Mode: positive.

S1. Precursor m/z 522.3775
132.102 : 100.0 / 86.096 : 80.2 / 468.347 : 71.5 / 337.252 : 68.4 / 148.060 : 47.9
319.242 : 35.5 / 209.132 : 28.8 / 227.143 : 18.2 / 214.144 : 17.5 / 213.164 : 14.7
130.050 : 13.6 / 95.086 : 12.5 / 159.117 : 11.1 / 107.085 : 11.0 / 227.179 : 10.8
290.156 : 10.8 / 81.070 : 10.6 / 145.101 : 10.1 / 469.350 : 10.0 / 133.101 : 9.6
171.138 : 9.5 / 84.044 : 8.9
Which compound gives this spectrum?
Likely Leucocholic acid, CC(C)CC(NC(=O)CCC(C)C1CCC2C3C(O)CC4CC(O)CCC4(C)C3CC(O)C12C)C(=O)O or a close isomer (C30H51NO6, [M+H]+). Elutes at 5.2 min.
Assigned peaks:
m/z 81.070 C6H9+
m/z 84.044 C4H6NO+
m/z 86.096 C5H12N+
m/z 95.086 C7H11+
m/z 107.085 C8H11+
m/z 130.050 C5H8NO3+
m/z 132.102 C6H14NO2+
m/z 145.101 C11H13+
m/z 148.060 C5H10NO4+
m/z 159.117 C12H15+
m/z 171.138 C10H19O2+
m/z 209.132 C16H17+
m/z 213.164 C16H21+
m/z 214.144 C11H20NO3+
m/z 227.143 C16H19O+
m/z 227.179 C17H23+
m/z 468.347 C30H46NO3+ loss of 3 H2O

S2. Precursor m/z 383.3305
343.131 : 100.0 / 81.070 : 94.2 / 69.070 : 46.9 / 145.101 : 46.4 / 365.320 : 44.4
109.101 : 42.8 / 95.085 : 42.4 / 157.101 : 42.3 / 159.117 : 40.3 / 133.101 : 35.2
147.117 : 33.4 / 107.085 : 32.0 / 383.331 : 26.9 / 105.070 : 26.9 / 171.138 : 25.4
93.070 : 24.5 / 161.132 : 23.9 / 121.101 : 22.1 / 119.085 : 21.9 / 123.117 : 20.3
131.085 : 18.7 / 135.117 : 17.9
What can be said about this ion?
The ion is C27H43O+. Likely class: Steroids and steroid derivatives. Elutes at 5.2 min.
Assigned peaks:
m/z 69.070 C5H9+
m/z 81.070 C6H9+
m/z 93.070 C7H9+
m/z 95.085 C7H11+
m/z 105.070 C8H9+
m/z 107.085 C8H11+
m/z 109.101 C8H13+
m/z 119.085 C9H11+
m/z 121.101 C9H13+
m/z 123.117 C9H15+
m/z 131.085 C10H11+
m/z 135.117 C10H15+
m/z 145.101 C11H13+
m/z 147.117 C11H15+
m/z 157.101 C12H13+
m/z 159.117 C12H15+
m/z 161.132 C12H17+
m/z 365.320 C27H41+ loss of H2O
m/z 383.331 C27H43O+ precursor

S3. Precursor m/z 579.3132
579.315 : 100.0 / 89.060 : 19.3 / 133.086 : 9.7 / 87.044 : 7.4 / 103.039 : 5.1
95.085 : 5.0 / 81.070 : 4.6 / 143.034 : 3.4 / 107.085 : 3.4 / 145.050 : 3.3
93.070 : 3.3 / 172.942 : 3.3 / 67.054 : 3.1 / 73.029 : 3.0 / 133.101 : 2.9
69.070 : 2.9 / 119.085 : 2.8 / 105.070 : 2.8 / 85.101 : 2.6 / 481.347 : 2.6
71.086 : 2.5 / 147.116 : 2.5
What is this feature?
Low-mass fragments fit 145.050 C6H9O4+, 143.034 C6H7O4+, 119.085 C9H11+, 107.085 C8H11+, 105.070 C8H9+, 103.039 C4H7O3+, 95.085 C7H11+, 93.070 C7H9+, 89.060 C4H9O2+, 87.044 C4H7O2+, 85.101 C6H13+, 81.070 C6H9+, 73.029 C3H5O2+, 71.086 C5H11+, 69.070 C5H9+, 67.054 C5H7+. Possible markers: 89.060 (polyethylene glycol unit). Candidate ion formulas, none certain: C29H48NaO10+ 0.25; C26H47N2O12+ 0.13. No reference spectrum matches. Elutes at 5.2 min.

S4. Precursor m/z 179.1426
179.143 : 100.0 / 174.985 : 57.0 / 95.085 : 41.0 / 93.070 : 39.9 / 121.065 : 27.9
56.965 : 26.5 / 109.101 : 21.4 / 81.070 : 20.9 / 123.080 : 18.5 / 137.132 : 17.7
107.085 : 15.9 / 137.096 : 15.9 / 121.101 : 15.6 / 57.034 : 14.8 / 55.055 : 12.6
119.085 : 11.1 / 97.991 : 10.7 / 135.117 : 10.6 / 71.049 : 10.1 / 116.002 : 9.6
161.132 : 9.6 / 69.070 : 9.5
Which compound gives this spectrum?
The ion is C12H19O+. Elutes at 5.2 min.
Assigned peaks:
m/z 55.055 C4H7+ loss of C8H12O
m/z 57.034 C3H5O+ loss of C9H14
m/z 69.070 C5H9+ loss of C7H10O
m/z 71.049 C4H7O+ loss of C8H12
m/z 81.070 C6H9+ loss of C6H10O
m/z 93.070 C7H9+ loss of C5H10O
m/z 95.085 C7H11+ loss of C5H8O
m/z 107.085 C8H11+ loss of C4H8O
m/z 109.101 C8H13+ loss of C4H6O
m/z 119.085 C9H11+ loss of C3H8O
m/z 121.065 C8H9O+ loss of C4H10
m/z 121.101 C9H13+ loss of C3H6O
m/z 123.080 C8H11O+ loss of C4H8
m/z 135.117 C10H15+ loss of C2H4O
m/z 137.096 C9H13O+ loss of C3H6
m/z 137.132 C10H17+ loss of C2H2O
m/z 161.132 C12H17+ loss of H2O
m/z 179.143 C12H19O+ precursor

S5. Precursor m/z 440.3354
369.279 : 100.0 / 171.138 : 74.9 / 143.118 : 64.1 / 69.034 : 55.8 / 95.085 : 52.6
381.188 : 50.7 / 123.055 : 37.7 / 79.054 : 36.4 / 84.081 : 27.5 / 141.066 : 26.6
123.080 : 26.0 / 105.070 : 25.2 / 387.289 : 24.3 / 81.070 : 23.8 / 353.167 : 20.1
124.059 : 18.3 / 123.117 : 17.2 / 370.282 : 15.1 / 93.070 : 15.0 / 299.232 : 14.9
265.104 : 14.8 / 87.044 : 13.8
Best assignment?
The ion is C25H46NO5+. A better scan would help confirm this. Elutes at 5.2 min.
Assigned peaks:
m/z 69.034 C4H5O+
m/z 79.054 C6H7+
m/z 81.070 C6H9+
m/z 87.044 C4H7O2+
m/z 93.070 C7H9+
m/z 95.085 C7H11+
m/z 105.070 C8H9+
m/z 123.080 C8H11O+
m/z 123.117 C9H15+
m/z 171.138 C10H19O2+
m/z 369.279 C25H37O2+ loss of H9NO3
m/z 387.289 C25H39O3+ loss of 2 H2O + NH3

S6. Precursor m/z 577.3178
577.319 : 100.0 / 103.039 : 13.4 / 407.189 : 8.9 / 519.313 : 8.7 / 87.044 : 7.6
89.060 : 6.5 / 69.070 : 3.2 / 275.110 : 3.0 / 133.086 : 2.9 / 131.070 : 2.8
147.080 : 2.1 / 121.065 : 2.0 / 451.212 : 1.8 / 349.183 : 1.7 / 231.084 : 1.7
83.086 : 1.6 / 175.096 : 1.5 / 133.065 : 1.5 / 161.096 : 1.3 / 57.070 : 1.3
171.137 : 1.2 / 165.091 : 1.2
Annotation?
Best ion formula, uncertain: C26H50NaO12+. A better scan would help confirm this. Elutes at 5.3 min.
Chance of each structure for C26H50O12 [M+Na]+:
CCCCCCCC(=O)OCCOCCOCCOCCOCCOCCOCCOCCOCC(=O)O (0.21)
CCCCC(CC)C(=O)OCCOCCOCCOCCOCCOCCOCCOCCOCC(=O)O (0.12)
other (0.67)
Assigned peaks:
m/z 57.070 C4H9+
m/z 69.070 C5H9+
m/z 83.086 C6H11+
m/z 87.044 C4H7O2+
m/z 89.060 C4H9O2+
m/z 103.039 C4H7O3+
m/z 121.065 C8H9O+
m/z 131.070 C6H11O3+
m/z 133.065 C9H9O+
m/z 147.080 C10H11O+
m/z 161.096 C11H13O+
m/z 165.091 C10H13O2+
m/z 171.137 C10H19O2+
m/z 175.096 C8H15O4+
m/z 231.084 C8H16NaO6+
m/z 275.110 C10H20NaO7+
m/z 349.183 C14H30NaO8+
m/z 407.189 C16H32NaO10+ loss of C10H18O2
m/z 519.313 C24H48NaO10+ loss of C2H2O2
m/z 577.319 C26H50NaO12+ precursor

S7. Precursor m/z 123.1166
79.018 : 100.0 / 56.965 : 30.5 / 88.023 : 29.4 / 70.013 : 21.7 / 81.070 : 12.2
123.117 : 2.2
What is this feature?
Best ion formula, uncertain: C9H15+. Some main peaks are unassigned, so the spectrum may be mixed. Elutes at 5.3 min.

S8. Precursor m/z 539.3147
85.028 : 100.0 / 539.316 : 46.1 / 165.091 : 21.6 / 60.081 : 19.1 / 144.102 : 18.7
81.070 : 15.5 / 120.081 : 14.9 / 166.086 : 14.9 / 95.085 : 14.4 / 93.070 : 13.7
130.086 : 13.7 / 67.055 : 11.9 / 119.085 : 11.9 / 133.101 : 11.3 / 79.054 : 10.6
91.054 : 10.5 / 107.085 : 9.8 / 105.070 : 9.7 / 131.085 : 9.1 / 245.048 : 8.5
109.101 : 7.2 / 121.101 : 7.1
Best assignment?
Best ion formula, uncertain: C28H47N2O6S+. This ion alone may not settle the call. Elutes at 5.3 min.
Assigned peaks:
m/z 60.081 C3H10N+
m/z 67.055 C5H7+
m/z 79.054 C6H7+
m/z 81.070 C6H9+
m/z 85.028 C4H5O2+
m/z 91.054 C7H7+
m/z 93.070 C7H9+
m/z 95.085 C7H11+
m/z 105.070 C8H9+
m/z 107.085 C8H11+
m/z 109.101 C8H13+
m/z 119.085 C9H11+
m/z 120.081 C8H10N+
m/z 121.101 C9H13+
m/z 130.086 C6H12NO2+
m/z 131.085 C10H11+
m/z 144.102 C7H14NO2+
m/z 165.091 C10H13O2+
m/z 166.086 C9H12NO2+
m/z 245.048 C10H13O5S+
m/z 539.316 C28H47N2O6S+ precursor

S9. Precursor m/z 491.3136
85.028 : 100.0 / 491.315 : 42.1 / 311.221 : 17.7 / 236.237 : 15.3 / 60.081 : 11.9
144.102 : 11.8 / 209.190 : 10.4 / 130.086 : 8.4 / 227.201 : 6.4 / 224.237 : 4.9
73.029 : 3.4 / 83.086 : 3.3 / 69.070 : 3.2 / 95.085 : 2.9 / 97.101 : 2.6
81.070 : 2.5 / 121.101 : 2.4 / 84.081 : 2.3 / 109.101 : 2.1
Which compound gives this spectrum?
Low-mass fragments fit 144.102 C7H14NO2+, 130.086 C6H12NO2+, 85.028 C4H5O2+, 60.081 C3H10N+. Possible markers: 85.028 (the acylcarnitine marker). Candidate ion formulas, none certain: C24H47N2O6S+ 0.14. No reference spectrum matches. Elutes at 5.3 min.

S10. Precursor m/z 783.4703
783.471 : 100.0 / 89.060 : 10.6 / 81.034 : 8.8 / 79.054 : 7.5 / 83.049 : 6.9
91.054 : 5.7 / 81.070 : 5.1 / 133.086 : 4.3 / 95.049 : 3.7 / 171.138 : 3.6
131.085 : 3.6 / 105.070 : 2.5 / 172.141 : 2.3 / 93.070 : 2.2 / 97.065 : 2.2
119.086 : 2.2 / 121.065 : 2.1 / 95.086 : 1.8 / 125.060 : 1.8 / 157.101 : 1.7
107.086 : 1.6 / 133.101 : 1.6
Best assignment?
Tentatively CCCCCCCC(=O)OCCOCCOCCOCCOCCOCCOCCOCCOCCOCCOCCOCCOCCOCCO (C36H72O16, [M+Na]+). This ion alone may not settle the call. Elutes at 5.3 min.
Assigned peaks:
m/z 79.054 C6H7+
m/z 81.034 C5H5O+
m/z 81.070 C6H9+
m/z 83.049 C5H7O+
m/z 89.060 C4H9O2+
m/z 91.054 C7H7+
m/z 93.070 C7H9+
m/z 95.049 C6H7O+
m/z 95.086 C7H11+
m/z 97.065 C6H9O+
m/z 105.070 C8H9+
m/z 107.086 C8H11+
m/z 119.086 C9H11+
m/z 121.065 C8H9O+
m/z 125.060 C7H9O2+
m/z 131.085 C10H11+
m/z 157.101 C12H13+
m/z 171.138 C10H19O2+
m/z 783.471 C36H72NaO16+ precursor

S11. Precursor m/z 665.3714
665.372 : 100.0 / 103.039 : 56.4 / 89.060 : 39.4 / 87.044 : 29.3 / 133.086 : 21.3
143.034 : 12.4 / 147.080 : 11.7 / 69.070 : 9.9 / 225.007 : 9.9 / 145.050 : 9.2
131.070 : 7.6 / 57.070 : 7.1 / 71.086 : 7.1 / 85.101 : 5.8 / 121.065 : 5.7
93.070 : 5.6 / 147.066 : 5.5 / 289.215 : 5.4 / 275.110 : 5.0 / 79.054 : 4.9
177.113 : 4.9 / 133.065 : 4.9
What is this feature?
C30H58NaO14+; most likely C30H58O14 as [M+Na]+. No structure assigned. A better scan would help confirm this. Elutes at 5.3 min.
Chance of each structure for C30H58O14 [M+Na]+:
CCCCCCCC(=O)OCCOCCOCCOCCOCCOCCOCCOCCOCCOCCOCC(=O)O (0.26)
CCCCC(CC)C(=O)OCCOCCOCCOCCOCCOCCOCCOCCOCCOCCOCC(=O)O (0.08)
other (0.66)
Assigned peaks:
m/z 57.070 C4H9+
m/z 69.070 C5H9+
m/z 71.086 C5H11+
m/z 79.054 C6H7+
m/z 85.101 C6H13+
m/z 87.044 C4H7O2+
m/z 89.060 C4H9O2+
m/z 93.070 C7H9+
m/z 103.039 C4H7O3+
m/z 121.065 C8H9O+
m/z 131.070 C6H11O3+
m/z 133.065 C9H9O+
m/z 143.034 C6H7O4+
m/z 145.050 C6H9O4+
m/z 147.066 C6H11O4+
m/z 147.080 C10H11O+
m/z 177.113 C8H17O4+
m/z 275.110 C10H20NaO7+
m/z 289.215 C19H29O2+
m/z 665.372 C30H58NaO14+ precursor

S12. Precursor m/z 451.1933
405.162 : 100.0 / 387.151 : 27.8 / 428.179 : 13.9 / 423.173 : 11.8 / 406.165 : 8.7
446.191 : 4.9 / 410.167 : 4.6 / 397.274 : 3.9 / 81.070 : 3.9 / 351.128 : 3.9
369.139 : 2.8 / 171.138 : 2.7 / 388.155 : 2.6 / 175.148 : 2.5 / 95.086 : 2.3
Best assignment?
Best ion formula, uncertain: C21H32NaO9+. This ion alone may not settle the call. Some main peaks are unassigned, so the spectrum may be mixed. Elutes at 5.3 min.

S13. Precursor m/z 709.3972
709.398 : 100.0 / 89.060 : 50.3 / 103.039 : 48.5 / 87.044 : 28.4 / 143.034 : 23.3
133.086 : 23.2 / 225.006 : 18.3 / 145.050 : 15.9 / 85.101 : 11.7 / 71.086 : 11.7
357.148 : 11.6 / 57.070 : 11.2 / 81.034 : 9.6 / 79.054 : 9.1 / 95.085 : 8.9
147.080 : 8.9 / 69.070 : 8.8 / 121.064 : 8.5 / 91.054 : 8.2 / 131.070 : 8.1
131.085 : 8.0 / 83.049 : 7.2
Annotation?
Best ion formula, uncertain: C32H62NaO15+. This ion alone may not settle the call. Elutes at 5.3 min.
Assigned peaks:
m/z 57.070 C4H9+
m/z 69.070 C5H9+
m/z 71.086 C5H11+
m/z 79.054 C6H7+
m/z 81.034 C5H5O+
m/z 83.049 C5H7O+
m/z 85.101 C6H13+
m/z 87.044 C4H7O2+
m/z 89.060 C4H9O2+
m/z 91.054 C7H7+
m/z 95.085 C7H11+
m/z 103.039 C4H7O3+
m/z 121.064 C8H9O+
m/z 131.070 C6H11O3+
m/z 131.085 C10H11+
m/z 143.034 C6H7O4+
m/z 145.050 C6H9O4+
m/z 147.080 C10H11O+
m/z 357.148 C24H21O3+
m/z 709.398 C32H62NaO15+ precursor

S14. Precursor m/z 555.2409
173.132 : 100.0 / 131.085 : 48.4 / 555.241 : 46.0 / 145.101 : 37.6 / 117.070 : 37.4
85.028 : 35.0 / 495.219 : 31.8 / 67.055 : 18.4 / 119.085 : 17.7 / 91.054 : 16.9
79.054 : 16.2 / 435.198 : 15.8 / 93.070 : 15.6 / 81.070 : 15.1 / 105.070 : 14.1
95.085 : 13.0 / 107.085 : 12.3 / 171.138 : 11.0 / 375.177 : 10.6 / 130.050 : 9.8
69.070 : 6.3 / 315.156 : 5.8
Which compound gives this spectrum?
C25H40NaO12+; most likely C25H40O12 as [M+Na]+. No structure assigned. This ion alone may not settle the call. Elutes at 5.3 min.
Assigned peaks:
m/z 67.055 C5H7+
m/z 69.070 C5H9+
m/z 79.054 C6H7+
m/z 81.070 C6H9+
m/z 85.028 C4H5O2+
m/z 91.054 C7H7+
m/z 93.070 C7H9+
m/z 95.085 C7H11+
m/z 105.070 C8H9+
m/z 107.085 C8H11+
m/z 117.070 C9H9+
m/z 119.085 C9H11+
m/z 131.085 C10H11+
m/z 145.101 C11H13+
m/z 171.138 C10H19O2+
m/z 173.132 C13H17+
m/z 315.156 C17H24NaO4+
m/z 375.177 C19H28NaO6+ loss of C6H12O6
m/z 435.198 C21H32NaO8+ loss of C4H8O4
m/z 495.219 C23H36NaO10+ loss of C2H4O2
m/z 555.241 C25H40NaO12+ precursor

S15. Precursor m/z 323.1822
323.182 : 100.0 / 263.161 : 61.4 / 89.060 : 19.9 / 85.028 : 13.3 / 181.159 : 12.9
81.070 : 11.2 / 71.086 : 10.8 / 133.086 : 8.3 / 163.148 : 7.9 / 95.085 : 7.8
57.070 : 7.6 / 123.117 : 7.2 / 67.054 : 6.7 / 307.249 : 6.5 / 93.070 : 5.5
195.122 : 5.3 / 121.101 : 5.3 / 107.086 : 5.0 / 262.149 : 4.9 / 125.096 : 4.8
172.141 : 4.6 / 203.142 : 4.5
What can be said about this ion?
C16H28NaO5+; most likely C16H28O5 as [M+Na]+. No structure assigned. Elutes at 5.4 min.
Assigned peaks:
m/z 57.070 C4H9+
m/z 67.054 C5H7+
m/z 71.086 C5H11+
m/z 81.070 C6H9+
m/z 85.028 C4H5O2+
m/z 89.060 C4H9O2+
m/z 93.070 C7H9+
m/z 95.085 C7H11+
m/z 107.086 C8H11+
m/z 121.101 C9H13+
m/z 123.117 C9H15+
m/z 125.096 C8H13O+ loss of C8H15NaO4
m/z 163.148 C12H19+ loss of C4H9NaO5
m/z 181.159 C12H21O+ loss of C4H7NaO4
m/z 195.122 C8H19O5+ loss of C8H9Na
m/z 263.161 C14H24NaO3+ loss of C2H4O2
m/z 323.182 C16H28NaO5+ precursor

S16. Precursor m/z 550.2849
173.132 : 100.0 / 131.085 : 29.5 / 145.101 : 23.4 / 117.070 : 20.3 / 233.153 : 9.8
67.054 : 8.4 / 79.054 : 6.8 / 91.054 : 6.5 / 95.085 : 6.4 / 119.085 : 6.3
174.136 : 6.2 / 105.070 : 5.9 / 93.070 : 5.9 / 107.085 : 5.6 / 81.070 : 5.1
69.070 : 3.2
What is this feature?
C25H44NO12+; most likely C25H40O12 as [M+NH4]+. No structure assigned. Elutes at 5.4 min.
Assigned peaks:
m/z 67.054 C5H7+
m/z 79.054 C6H7+
m/z 81.070 C6H9+
m/z 91.054 C7H7+
m/z 93.070 C7H9+
m/z 95.085 C7H11+
m/z 105.070 C8H9+
m/z 107.085 C8H11+
m/z 117.070 C9H9+
m/z 119.085 C9H11+
m/z 131.085 C10H11+
m/z 145.101 C11H13+
m/z 173.132 C13H17+
m/z 233.153 C15H21O2+

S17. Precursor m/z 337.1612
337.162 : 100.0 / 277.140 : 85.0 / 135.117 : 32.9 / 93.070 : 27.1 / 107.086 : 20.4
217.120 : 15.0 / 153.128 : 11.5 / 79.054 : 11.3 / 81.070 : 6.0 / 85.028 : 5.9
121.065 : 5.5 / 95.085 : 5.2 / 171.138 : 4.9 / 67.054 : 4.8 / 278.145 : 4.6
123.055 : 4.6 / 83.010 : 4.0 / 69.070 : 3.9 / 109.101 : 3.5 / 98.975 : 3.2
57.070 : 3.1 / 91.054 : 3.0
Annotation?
C16H26NaO6+; most likely C16H26O6 as [M+Na]+. No structure assigned. Elutes at 5.4 min.
Chance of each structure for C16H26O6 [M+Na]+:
CC(=O)OCC(C)C1CC(OC(C)=O)C(C)C1COC(C)=O (0.24)
CC(=O)OCC1(C)CCCC(OC(C)=O)C1(C)COC(C)=O (0.11)
CC(=O)OC1CC(C)(C(C)C)CC(OC(C)=O)C1OC(C)=O (0.08)
CC(=O)OCC(OC(C)=O)C(C)(C)C(C=C(C)C)OC(C)=O (0.08)
other (0.49)
Assigned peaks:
m/z 67.054 C5H7+
m/z 69.070 C5H9+
m/z 79.054 C6H7+
m/z 81.070 C6H9+
m/z 83.010 C2H4NaO2+
m/z 85.028 C4H5O2+
m/z 93.070 C7H9+
m/z 95.085 C7H11+
m/z 107.086 C8H11+
m/z 109.101 C8H13+
m/z 121.065 C8H9O+
m/z 135.117 C10H15+
m/z 153.128 C10H17O+ loss of C6H9NaO5
m/z 171.138 C10H19O2+ loss of C6H7NaO4
m/z 217.120 C12H18NaO2+ loss of C4H8O4
m/z 277.140 C14H22NaO4+ loss of C2H4O2
m/z 337.162 C16H26NaO6+ precursor

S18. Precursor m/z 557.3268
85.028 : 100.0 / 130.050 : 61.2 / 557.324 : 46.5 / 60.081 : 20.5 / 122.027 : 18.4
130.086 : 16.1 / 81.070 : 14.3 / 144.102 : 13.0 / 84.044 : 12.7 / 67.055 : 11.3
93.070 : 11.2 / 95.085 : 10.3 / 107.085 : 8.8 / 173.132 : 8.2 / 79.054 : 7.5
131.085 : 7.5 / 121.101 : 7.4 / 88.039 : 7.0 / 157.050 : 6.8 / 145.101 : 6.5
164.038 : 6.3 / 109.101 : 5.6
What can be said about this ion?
Low-mass fragments fit 173.132 C13H17+, 157.050 C7H9O4+, 145.101 C11H13+, 144.102 C7H14NO2+, 131.085 C10H11+, 130.086 C6H12NO2+, 130.050 C5H8NO3+, 121.101 C9H13+, 109.101 C8H13+, 107.085 C8H11+, 95.085 C7H11+, 93.070 C7H9+, 88.039 C3H6NO2+, 85.028 C4H5O2+, 84.044 C4H6NO+, 81.070 C6H9+, 79.054 C6H7+, 67.055 C5H7+, 60.081 C3H10N+. Possible markers: 85.028 (the acylcarnitine marker). No formula scored well. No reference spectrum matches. Elutes at 5.4 min.

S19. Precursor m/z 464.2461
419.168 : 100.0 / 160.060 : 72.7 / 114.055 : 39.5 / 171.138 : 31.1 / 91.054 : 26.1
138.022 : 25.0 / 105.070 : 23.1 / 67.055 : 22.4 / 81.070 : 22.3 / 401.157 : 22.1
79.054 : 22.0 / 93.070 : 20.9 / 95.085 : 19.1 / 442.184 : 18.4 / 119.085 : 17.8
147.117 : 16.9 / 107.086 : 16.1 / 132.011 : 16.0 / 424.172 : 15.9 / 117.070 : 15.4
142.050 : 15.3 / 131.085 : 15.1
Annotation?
Low-mass fragments fit 171.138 C10H19O2+, 160.060 C6H10NO4+, 147.117 C11H15+, 142.050 C6H8NO3+, 131.085 C10H11+, 119.085 C9H11+, 117.070 C9H9+, 114.055 C5H8NO2+, 107.086 C8H11+, 105.070 C8H9+, 95.085 C7H11+, 93.070 C7H9+, 91.054 C7H7+, 81.070 C6H9+, 79.054 C6H7+, 67.055 C5H7+. Possible markers: 91.054 (benzyl or tropylium). No formula scored well. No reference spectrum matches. Elutes at 5.4 min.

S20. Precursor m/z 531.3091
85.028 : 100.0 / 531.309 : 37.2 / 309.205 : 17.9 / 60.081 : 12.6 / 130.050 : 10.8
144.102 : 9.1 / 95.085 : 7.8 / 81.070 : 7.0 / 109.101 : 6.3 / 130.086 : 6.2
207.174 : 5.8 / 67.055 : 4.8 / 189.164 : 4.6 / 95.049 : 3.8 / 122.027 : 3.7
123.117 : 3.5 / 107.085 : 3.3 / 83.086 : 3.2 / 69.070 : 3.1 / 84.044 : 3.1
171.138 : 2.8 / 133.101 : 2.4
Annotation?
Candidate ion formulas, none certain: C26H47N2O7S+ 0.64. Assuming C26H47N2O7S+: assigned ions: 309.205 C18H29O4+, 207.174 C14H23O+, 189.164 C14H21+, 144.102 C7H14NO2+, 130.086 C6H12NO2+, 130.050 C5H8NO3+, 109.101 C8H13+, 95.085 C7H11+, 85.028 C4H5O2+, 81.070 C6H9+, 67.055 C5H7+, 60.081 C3H10N+. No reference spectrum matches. Elutes at 5.4 min.

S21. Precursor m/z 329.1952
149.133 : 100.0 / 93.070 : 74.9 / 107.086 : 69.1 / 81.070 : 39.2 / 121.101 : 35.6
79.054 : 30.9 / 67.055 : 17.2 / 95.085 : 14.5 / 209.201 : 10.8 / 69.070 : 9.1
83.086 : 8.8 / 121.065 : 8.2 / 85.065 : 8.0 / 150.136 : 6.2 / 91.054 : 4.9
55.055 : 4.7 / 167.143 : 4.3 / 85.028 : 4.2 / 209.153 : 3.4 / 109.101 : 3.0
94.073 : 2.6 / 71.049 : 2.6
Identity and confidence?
C17H29O6+; most likely C17H28O6 as [M+H]+. No structure assigned. Elutes at 5.4 min.
Assigned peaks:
m/z 55.055 C4H7+
m/z 67.055 C5H7+
m/z 69.070 C5H9+
m/z 79.054 C6H7+
m/z 81.070 C6H9+
m/z 83.086 C6H11+
m/z 85.028 C4H5O2+
m/z 85.065 C5H9O+
m/z 91.054 C7H7+
m/z 93.070 C7H9+
m/z 95.085 C7H11+
m/z 107.086 C8H11+
m/z 121.065 C8H9O+
m/z 121.101 C9H13+
m/z 149.133 C11H17+ loss of C6H12O6
m/z 167.143 C11H19O+ loss of C6H10O5

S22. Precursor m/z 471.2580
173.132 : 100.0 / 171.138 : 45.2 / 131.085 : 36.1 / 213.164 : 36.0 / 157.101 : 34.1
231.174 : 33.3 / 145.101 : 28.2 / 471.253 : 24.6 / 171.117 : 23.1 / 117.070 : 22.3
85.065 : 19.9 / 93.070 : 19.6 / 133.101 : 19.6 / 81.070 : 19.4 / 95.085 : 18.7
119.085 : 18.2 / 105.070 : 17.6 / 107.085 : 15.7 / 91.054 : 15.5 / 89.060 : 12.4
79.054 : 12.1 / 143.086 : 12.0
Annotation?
Best ion formula, uncertain: C24H39O9+. Elutes at 5.4 min.
Assigned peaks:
m/z 79.054 C6H7+
m/z 81.070 C6H9+
m/z 85.065 C5H9O+
m/z 89.060 C4H9O2+
m/z 91.054 C7H7+
m/z 93.070 C7H9+
m/z 95.085 C7H11+
m/z 105.070 C8H9+
m/z 107.085 C8H11+
m/z 117.070 C9H9+
m/z 119.085 C9H11+
m/z 131.085 C10H11+
m/z 143.086 C11H11+
m/z 145.101 C11H13+
m/z 157.101 C12H13+
m/z 171.117 C13H15+
m/z 171.138 C10H19O2+
m/z 173.132 C13H17+
m/z 213.164 C16H21+
m/z 231.174 C16H23O+
m/z 471.253 C24H39O9+ precursor

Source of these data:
Organism: Homo sapiens
Mass spectrometer: Q Exactive
Study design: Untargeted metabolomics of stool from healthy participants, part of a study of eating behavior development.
Clinical group: healthy
Material: stool
Extract: ethanol-water (9:1)
Method: C18 RP-UHPLC, Q Exactive, positive mode
Dataset: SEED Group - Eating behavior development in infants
